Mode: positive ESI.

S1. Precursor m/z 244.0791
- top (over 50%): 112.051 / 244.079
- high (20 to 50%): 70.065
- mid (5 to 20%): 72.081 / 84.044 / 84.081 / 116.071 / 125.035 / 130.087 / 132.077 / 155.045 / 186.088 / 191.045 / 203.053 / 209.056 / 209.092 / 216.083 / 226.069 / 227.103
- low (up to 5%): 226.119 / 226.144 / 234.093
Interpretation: Likely formula C8H15NO6 ([M+Na]+, ion C8H15NNaO6+). A better scan would help confirm this. Estimated probability 0.82. Eluted at 0.3 min.
Possible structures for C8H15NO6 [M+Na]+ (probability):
  0.20 N-acetylglucosamine, CC(=O)NC1C(O)OC(CO)C(O)C1O
  0.11 CN(C=O)C1C(O)OC(CO)C(O)C1O
  0.07 N-Acetyl-D-Mannosamine, CC(=O)NC(C=O)C(O)C(O)C(O)CO
  0.62 none of these
Peak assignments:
  70.065 = C4H8N+
  72.081 = C4H10N+
  84.044 = C4H6NO+
  84.081 = C5H10N+
  116.071 = C5H10NO2+
  130.087 = C6H12NO2+
  203.053 = C6H12NaO6+ (loss of C2H3N)
  226.069 = C8H13NNaO5+ (loss of H2O)
  244.079 = C8H15NNaO6+ (precursor)

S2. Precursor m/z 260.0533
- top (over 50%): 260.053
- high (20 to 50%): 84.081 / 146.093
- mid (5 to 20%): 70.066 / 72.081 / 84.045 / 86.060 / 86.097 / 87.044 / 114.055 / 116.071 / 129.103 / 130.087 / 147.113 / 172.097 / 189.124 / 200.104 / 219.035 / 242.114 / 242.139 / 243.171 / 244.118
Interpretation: Best ion formula, uncertain: C6H15NO8P+. A better scan would help confirm this. Eluted at 0.3 min.

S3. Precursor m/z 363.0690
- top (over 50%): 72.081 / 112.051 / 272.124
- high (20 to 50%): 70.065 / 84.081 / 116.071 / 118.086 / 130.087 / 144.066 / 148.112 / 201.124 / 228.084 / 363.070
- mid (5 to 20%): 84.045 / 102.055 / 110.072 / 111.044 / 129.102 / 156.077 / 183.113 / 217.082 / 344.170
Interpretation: Fragments with one fitting formula: 156.077 C6H10N3O2+, 148.112 C10H14N+, 144.066 C6H10NO3+, 130.087 C6H12NO2+, 129.102 C6H13N2O+, 118.086 C5H12NO2+, 116.071 C5H10NO2+, 112.051 C4H6N3O+, 111.044 C6H7O2+, 110.072 C5H8N3+, 102.055 C4H8NO2+, 84.081 C5H10N+, 84.045 C4H6NO+, 72.081 C4H10N+, 70.065 C4H8N+. Often a marker: 84.081 (lysine or pipecolate immonium), 70.065 (proline immonium); isomers are possible. Formula: undetermined. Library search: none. Eluted at 0.3 min.

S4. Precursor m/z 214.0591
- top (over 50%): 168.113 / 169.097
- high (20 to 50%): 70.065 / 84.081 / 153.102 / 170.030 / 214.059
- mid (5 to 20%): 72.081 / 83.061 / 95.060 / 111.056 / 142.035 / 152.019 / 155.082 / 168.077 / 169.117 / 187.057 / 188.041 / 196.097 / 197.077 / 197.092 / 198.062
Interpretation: Best ion formula, uncertain: C6H13KN3O3+. Eluted at 0.3 min.

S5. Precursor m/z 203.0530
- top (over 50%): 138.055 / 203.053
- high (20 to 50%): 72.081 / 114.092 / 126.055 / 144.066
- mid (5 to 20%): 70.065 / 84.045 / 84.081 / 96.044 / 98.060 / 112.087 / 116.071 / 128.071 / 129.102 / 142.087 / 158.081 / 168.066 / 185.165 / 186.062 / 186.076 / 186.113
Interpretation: Fragments with one fitting formula: 138.055 C7H8NO2+, 126.055 C6H8NO2+, 98.060 C5H8NO+, 96.044 C5H6NO+, 84.045 C4H6NO+. Often a marker: 84.045 (glutamate or glutamine fragment); isomers are possible. Formula: undetermined. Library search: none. Eluted at 0.3 min.

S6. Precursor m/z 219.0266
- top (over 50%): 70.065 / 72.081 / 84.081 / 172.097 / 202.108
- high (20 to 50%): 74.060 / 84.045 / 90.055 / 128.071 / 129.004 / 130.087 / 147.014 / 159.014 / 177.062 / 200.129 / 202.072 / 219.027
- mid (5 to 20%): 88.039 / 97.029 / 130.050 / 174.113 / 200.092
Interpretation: Fragments with one fitting formula: 130.050 C5H8NO3+, 97.029 C5H5O2+, 90.055 C3H8NO2+, 88.039 C3H6NO2+, 84.045 C4H6NO+, 74.060 C3H8NO+, 70.065 C4H8N+. Often a marker: 84.045 (glutamate or glutamine fragment), 70.065 (proline immonium); isomers are possible. Formula: undetermined. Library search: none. Eluted at 0.3 min.

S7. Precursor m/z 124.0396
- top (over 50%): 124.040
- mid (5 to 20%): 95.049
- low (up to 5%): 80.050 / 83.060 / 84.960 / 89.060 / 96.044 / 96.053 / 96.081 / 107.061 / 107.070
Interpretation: Best ion formula, uncertain: C6H6NO2+. Eluted at 0.3 min.

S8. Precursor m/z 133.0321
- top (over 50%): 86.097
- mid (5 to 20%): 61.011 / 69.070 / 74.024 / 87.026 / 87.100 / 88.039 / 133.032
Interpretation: Neutral losses: CH2O2 to 87.026. Fragments with one fitting formula: 69.070 C5H9+. Formula: undetermined. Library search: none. Eluted at 0.3 min.

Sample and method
Organism or sample type: Homo sapiens
Acquired on: Q Exactive
Study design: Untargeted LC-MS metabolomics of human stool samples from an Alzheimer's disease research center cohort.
Material: stool
Dataset: U19 Stanford ADRC Samples
Tags: metabolomics, stool samples
Repository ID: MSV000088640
